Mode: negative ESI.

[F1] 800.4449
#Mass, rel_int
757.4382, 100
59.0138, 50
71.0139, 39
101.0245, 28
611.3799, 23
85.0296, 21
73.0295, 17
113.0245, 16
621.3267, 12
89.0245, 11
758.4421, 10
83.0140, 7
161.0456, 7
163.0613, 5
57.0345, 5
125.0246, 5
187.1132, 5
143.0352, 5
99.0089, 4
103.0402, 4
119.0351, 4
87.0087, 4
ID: Tentative composition C40H66NO15-. Collision energy 27.5.
Peak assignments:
- m/z 57.0345 C3H5O-
- m/z 59.0138 C2H3O2-
- m/z 71.0139 C3H3O2-
- m/z 73.0295 C3H5O2-
- m/z 83.0140 C4H3O2-
- m/z 85.0296 C4H5O2-
- m/z 87.0087 C3H3O3-
- m/z 89.0245 C3H5O3-
- m/z 99.0089 C4H3O3-
- m/z 101.0245 C4H5O3-
- m/z 103.0402 C4H7O3-
- m/z 113.0245 C5H5O3-
- m/z 119.0351 C4H7O4-
- m/z 125.0246 C6H5O3-
- m/z 143.0352 C6H7O4-
- m/z 161.0456 C6H9O5-
- m/z 163.0613 C6H11O5-
- m/z 187.1132 C13H15O-
- m/z 611.3799 C33H55O10-
- m/z 621.3267 C33H49O11-
- m/z 757.4382 C39H65O14- loss of HNCO

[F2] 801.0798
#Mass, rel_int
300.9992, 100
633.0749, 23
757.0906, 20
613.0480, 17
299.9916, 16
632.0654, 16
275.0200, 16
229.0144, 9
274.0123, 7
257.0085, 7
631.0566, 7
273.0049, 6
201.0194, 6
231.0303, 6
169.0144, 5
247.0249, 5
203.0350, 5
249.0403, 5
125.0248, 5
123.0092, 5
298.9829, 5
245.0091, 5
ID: Tentatively O=C(OC1OC2COC(=O)c3cc(Oc4c(C(=O)O)cc(O)c(O)c4O)c(O)c(O)c3-c3c(cc(O)c(O)c3O)C(=O)OC(C2O)C1O)c1cc(O)c(O)c(O)c1 or a related isomer (C34H26O23, [M-H]-). Class: Tannins. Collision energy 27.5.
Peak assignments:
- m/z 125.0248 C6H5O3-
- m/z 169.0144 C7H5O5-
- m/z 203.0350 C11H7O4-
- m/z 231.0303 C12H7O5-
- m/z 247.0249 C12H7O6-
- m/z 249.0403 C12H9O6-
- m/z 275.0200 C13H7O7-
- m/z 613.0480 C27H17O17-
- m/z 631.0566 C27H19O18-
- m/z 632.0654 C27H20O18-•
- m/z 633.0749 C27H21O18-
- m/z 757.0906 C33H25O21- loss of CO2

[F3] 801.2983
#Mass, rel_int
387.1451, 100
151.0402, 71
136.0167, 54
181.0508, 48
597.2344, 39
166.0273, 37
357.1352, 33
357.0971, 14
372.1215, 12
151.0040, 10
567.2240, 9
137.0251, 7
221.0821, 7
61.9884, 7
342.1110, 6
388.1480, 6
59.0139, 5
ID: Tentative composition C40H49O17-. Collision energy 27.5.
Peak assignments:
- m/z 59.0139 C2H3O2-
- m/z 136.0167 C7H4O3-•
- m/z 137.0251 C7H5O3-
- m/z 151.0402 C8H7O3-
- m/z 166.0273 C8H6O4-•
- m/z 181.0508 C9H9O4-
- m/z 221.0821 C12H13O4-
- m/z 357.0971 C19H17O7-
- m/z 357.1352 C20H21O6-
- m/z 372.1215 C20H20O7-•
- m/z 387.1451 C21H23O7-
- m/z 567.2240 C31H35O10-
- m/z 597.2344 C32H37O11-

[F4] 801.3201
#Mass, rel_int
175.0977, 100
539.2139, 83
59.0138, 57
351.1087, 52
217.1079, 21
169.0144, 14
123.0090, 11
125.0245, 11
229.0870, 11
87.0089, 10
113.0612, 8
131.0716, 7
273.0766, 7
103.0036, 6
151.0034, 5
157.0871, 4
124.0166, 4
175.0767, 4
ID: Small ions: 131.0716 C6H11O3-, 125.0245 C6H5O3-, 113.0612 C6H9O2-, 103.0036 C3H3O4-, 87.0089 C3H3O3-, 59.0138 C2H3O2-. Collision energy 27.5.

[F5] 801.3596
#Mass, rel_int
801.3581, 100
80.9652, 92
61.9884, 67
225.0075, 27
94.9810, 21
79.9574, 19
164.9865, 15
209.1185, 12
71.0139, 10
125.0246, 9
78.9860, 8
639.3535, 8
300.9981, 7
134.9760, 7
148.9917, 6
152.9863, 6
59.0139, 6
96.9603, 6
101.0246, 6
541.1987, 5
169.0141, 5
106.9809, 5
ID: Small ions: 125.0246 C6H5O3-, 101.0246 C4H5O3-, 71.0139 C3H3O2-, 59.0139 C2H3O2-. Collision energy 27.5.

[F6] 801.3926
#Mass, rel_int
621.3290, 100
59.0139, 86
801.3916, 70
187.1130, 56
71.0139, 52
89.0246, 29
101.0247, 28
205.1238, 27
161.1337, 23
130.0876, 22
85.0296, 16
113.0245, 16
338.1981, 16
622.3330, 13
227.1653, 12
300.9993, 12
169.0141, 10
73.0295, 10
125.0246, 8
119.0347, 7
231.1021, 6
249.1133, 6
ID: Precursor loses C6H12O6 to 621.3290. Small ions: 161.1337 C12H17-, 130.0876 C6H12NO2-, 125.0246 C6H5O3-, 113.0245 C5H5O3-, 101.0247 C4H5O3-, 89.0246 C3H5O3-, 85.0296 C4H5O2-, 73.0295 C3H5O2-, 71.0139 C3H3O2-, 59.0139 C2H3O2-. Collision energy 27.5.

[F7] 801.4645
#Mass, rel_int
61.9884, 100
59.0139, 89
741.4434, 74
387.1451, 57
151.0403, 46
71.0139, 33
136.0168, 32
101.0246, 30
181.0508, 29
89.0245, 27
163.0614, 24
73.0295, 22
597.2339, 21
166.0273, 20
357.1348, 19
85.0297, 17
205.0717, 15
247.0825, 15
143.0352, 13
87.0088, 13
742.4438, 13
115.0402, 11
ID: Tentative composition C41H69O15-. Collision energy 27.5.
Peak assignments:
- m/z 59.0139 C2H3O2-
- m/z 71.0139 C3H3O2-
- m/z 73.0295 C3H5O2-
- m/z 85.0297 C4H5O2-
- m/z 87.0088 C3H3O3-
- m/z 89.0245 C3H5O3-
- m/z 101.0246 C4H5O3-
- m/z 115.0402 C5H7O3-
- m/z 136.0168 C7H4O3-•
- m/z 143.0352 C6H7O4-
- m/z 151.0403 C8H7O3-
- m/z 163.0614 C6H11O5-
- m/z 166.0273 C8H6O4-•
- m/z 181.0508 C9H9O4-
- m/z 205.0717 C8H13O6-
- m/z 247.0825 C10H15O7-
- m/z 357.1348 C20H21O6-
- m/z 387.1451 C21H23O7-
- m/z 741.4434 C39H65O13- loss of C2H4O2

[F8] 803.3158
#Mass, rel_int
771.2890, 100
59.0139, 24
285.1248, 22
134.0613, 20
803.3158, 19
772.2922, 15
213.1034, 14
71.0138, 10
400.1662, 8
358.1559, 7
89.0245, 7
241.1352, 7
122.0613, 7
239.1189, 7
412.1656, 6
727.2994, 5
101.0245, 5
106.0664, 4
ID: Tentatively Ep-PxB-5, C=CC1=C(C)C(=Cc2[nH]c(C3c4[nH]c(Cc5[nH]c(C=O)c(C)c5CCOC5OC(CO)C(O)C(O)C5O)c(C)c4C(=O)C3C(=O)OC)c(CCC(=O)O)c2C)NC1=O or a related isomer (C41H48N4O13, [M-H]-). Collision energy 27.5.
Peak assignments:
- m/z 59.0139 C2H3O2-
- m/z 71.0138 C3H3O2-
- m/z 89.0245 C3H5O3-
- m/z 101.0245 C4H5O3-
- m/z 106.0664 C7H8N-
- m/z 122.0613 C7H8NO-
- m/z 134.0613 C8H8NO-
- m/z 213.1034 C13H13N2O-
- m/z 239.1189 C15H15N2O-
- m/z 241.1352 C15H17N2O-
- m/z 285.1248 C16H17N2O3-
- m/z 358.1559 C22H20N3O2-
- m/z 400.1662 C24H22N3O3-
- m/z 412.1656 C25H22N3O3-
- m/z 727.2994 C39H43N4O10- loss of C2H4O3
- m/z 771.2890 C40H43N4O12- loss of CH4O
- m/z 803.3158 precursor
Ranked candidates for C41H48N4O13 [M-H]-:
- Ep-PxB-5, C=CC1=C(C)C(=Cc2[nH]c(C3c4[nH]c(Cc5[nH]c(C=O)c(C)c5CCOC5OC(CO)C(O)C(O)C5O)c(C)c4C(=O)C3C(=O)OC)c(CCC(=O)O)c2C)NC1=O, p=52%
- something else, p=48%

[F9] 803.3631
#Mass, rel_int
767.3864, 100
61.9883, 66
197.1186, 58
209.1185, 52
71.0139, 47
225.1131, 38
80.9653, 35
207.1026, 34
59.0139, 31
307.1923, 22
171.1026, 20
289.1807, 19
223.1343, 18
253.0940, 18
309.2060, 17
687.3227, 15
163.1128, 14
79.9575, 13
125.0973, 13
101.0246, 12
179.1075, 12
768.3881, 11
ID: Precursor loses HCl to 767.3864. Small ions: 171.1026 C9H15O3-, 163.1128 C11H15O-, 125.0973 C8H13O-, 101.0246 C4H5O3-, 71.0139 C3H3O2-, 59.0139 C2H3O2-. Collision energy 27.5.

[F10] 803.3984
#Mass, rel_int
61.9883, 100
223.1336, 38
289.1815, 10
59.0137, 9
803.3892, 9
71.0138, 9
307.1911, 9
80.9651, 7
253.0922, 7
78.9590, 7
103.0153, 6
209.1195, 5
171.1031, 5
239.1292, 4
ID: Small ions: 71.0138 C3H3O2-, 59.0137 C2H3O2-. Collision energy 27.5.

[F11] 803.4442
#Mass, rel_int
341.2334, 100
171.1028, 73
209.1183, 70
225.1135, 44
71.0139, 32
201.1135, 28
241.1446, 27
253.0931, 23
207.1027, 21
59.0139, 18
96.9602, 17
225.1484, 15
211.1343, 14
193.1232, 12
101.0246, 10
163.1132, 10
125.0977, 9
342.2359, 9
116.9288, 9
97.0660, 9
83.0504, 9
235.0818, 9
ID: Tentative composition C40H67O16-. Collision energy 27.5.
Peak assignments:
- m/z 59.0139 C2H3O2-
- m/z 71.0139 C3H3O2-
- m/z 83.0504 C5H7O-
- m/z 97.0660 C6H9O-
- m/z 101.0246 C4H5O3-
- m/z 125.0977 C8H13O-
- m/z 163.1132 C11H15O-
- m/z 171.1028 C9H15O3-
- m/z 193.1232 C12H17O2-
- m/z 201.1135 C10H17O4-
- m/z 207.1027 C12H15O3-
- m/z 209.1183 C12H17O3-
- m/z 211.1343 C12H19O3-
- m/z 225.1135 C12H17O4-
- m/z 235.0818 C9H15O7-
- m/z 241.1446 C13H21O4-
- m/z 253.0931 C9H17O8-
- m/z 341.2334 C19H33O5-

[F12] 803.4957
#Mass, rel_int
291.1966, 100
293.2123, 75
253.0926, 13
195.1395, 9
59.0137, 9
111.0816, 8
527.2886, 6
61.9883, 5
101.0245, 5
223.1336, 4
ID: Tentative composition C45H71O12-. Collision energy 27.5.
Peak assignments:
- m/z 59.0137 C2H3O2-
- m/z 101.0245 C4H5O3-
- m/z 111.0816 C7H11O-
- m/z 195.1395 C12H19O2-
- m/z 223.1336 C13H19O3-
- m/z 253.0926 C9H17O8-
- m/z 291.1966 C18H27O3-
- m/z 293.2123 C18H29O3-
- m/z 527.2886 C27H43O10-

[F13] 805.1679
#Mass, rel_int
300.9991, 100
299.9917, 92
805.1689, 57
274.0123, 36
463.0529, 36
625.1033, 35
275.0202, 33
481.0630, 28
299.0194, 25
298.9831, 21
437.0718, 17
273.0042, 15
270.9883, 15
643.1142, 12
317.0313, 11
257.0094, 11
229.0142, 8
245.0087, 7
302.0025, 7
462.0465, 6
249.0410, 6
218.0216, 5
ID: Tentative composition C32H37O24-. Collision energy 27.5.
Peak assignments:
- m/z 249.0410 C12H9O6-
- m/z 275.0202 C13H7O7-
- m/z 317.0313 C15H9O8-
- m/z 437.0718 C19H17O12-
- m/z 463.0529 C20H15O13-
- m/z 481.0630 C20H17O14-
- m/z 625.1033 C26H25O18-
- m/z 643.1142 C26H27O19-
- m/z 805.1689 precursor

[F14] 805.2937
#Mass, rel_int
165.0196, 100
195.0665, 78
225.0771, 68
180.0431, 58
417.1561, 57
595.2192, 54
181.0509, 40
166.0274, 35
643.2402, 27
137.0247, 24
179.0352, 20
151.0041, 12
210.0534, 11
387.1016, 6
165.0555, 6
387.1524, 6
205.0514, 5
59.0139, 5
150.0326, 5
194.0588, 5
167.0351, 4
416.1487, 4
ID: Tentatively COc1cc(C(O)C(CO)Oc2c(OC)cc(C3OCC4C(c5cc(OC)c(OC6OC(CO)C(O)C(O)C6O)c(OC)c5)OCC34)cc2OC)cc(OC)c1O or a related isomer (C39H50O18, [M-H]-). Collision energy 27.5.
Peak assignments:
- m/z 59.0139 C2H3O2-
- m/z 137.0247 C7H5O3-
- m/z 165.0196 C8H5O4-
- m/z 165.0555 C9H9O3-
- m/z 166.0274 C8H6O4-•
- m/z 167.0351 C8H7O4-
- m/z 179.0352 C9H7O4-
- m/z 180.0431 C9H8O4-•
- m/z 181.0509 C9H9O4-
- m/z 195.0665 C10H11O4-
- m/z 205.0514 C11H9O4-
- m/z 210.0534 C10H10O5-•
- m/z 225.0771 C11H13O5-
- m/z 387.1524 C14H27O12-
- m/z 417.1561 C22H25O8-
- m/z 595.2192 C32H35O11-
- m/z 643.2402 C33H39O13-

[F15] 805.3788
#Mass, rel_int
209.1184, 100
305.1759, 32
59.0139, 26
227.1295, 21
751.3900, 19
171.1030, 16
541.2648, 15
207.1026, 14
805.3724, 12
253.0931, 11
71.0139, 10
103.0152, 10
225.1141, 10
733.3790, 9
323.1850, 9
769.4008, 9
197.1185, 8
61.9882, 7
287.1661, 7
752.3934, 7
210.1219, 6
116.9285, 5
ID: Small ions: 171.1030 C9H15O3-, 71.0139 C3H3O2-, 59.0139 C2H3O2-. Collision energy 27.5.

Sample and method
Species named by the depositors: Stachyurus yunnanensis
Acquired on: Q Exactive
Data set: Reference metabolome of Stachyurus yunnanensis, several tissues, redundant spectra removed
